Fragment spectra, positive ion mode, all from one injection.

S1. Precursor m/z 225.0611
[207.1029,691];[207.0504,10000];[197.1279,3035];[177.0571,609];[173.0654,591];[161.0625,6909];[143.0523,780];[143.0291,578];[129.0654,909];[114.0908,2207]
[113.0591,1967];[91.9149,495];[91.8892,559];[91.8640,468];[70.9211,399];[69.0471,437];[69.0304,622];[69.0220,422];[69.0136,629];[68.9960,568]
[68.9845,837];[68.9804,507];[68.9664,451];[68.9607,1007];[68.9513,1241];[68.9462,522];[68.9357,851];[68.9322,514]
Ion formula probably C8H17O3S2+. Estimated probability 0.57. tR 4.8 min.
Peaks:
207.0504 = C8H15O2S2+ loss of H2O
177.0571 = C7H13O3S+ loss of CH4S
161.0625 = C7H13O2S+ loss of CH4OS
143.0523 = C7H11OS+ loss of CH6O2S
113.0591 = C6H9O2+
68.9960 = C3HO2+

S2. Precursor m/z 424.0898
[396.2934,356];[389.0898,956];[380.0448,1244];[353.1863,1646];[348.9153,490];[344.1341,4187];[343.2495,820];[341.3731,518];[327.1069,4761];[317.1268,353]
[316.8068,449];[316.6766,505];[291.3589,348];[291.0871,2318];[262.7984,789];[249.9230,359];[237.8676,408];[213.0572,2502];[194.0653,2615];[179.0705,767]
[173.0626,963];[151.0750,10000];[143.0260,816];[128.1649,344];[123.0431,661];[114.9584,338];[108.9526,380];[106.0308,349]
Formula candidates: C15H22NO11S+, score 0.14. tR 4.8 min.

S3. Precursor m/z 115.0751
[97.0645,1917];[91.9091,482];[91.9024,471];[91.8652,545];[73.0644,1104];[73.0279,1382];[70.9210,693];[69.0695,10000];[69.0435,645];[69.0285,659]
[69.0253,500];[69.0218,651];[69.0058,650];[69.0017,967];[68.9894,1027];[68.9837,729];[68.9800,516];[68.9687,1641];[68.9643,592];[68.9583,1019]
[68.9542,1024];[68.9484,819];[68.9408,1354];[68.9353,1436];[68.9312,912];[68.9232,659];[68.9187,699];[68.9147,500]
Likely formula C6H10O2 ([M+H]+, ion C6H11O2+). Class: Lactones. Estimated probability 0.90. tR 4.6 min.
Possible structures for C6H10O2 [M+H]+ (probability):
Caprolactone, O=C1CCCCCO1 0.46
Hexane-2,5-dione, CC(=O)CCC(C)=O 0.13
something else 0.41
Peaks:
97.0645 = C6H9O+ loss of H2O
73.0644 = C4H9O+ loss of C2H2O
73.0279 = C3H5O2+ loss of C3H6
69.0695 = C5H9+ loss of CH2O2

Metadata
Source: Homo sapiens
Instrument: LTQ Orbitrap
This injection: material: urine; time: 120 min; treatment: bilberry (Vaccinium myrtillus) supplement; method: positive ionization, DDA, LTQ Orbitrap
Title: FBMN Bilberry Blueberry Intervention Human Trial Urine
